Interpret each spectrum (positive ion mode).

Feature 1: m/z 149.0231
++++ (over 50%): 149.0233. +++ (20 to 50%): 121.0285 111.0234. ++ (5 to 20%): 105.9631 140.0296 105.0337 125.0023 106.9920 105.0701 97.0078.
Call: Composition C8H5O3+; not identified further. It comes off at 18 s.

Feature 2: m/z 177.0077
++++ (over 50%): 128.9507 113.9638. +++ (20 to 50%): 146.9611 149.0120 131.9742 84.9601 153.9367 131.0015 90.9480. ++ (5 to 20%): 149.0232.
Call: Reads as inorganic or metal-containing ion. It comes off at 18 s.

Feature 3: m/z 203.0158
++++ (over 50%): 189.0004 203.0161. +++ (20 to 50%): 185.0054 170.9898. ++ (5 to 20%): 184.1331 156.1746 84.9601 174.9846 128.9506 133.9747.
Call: Reads as calcium adduct ion (CaC5H11N2O2S+). It comes off at 18 s.

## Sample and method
Mass spectrometer: Q Exactive
Study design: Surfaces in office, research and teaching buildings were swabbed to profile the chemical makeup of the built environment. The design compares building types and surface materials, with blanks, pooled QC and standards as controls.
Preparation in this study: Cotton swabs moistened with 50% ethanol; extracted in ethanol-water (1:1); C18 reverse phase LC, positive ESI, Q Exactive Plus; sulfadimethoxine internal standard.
Run type: standard
Method: C18 positive ESI Q Exactive Plus
Title: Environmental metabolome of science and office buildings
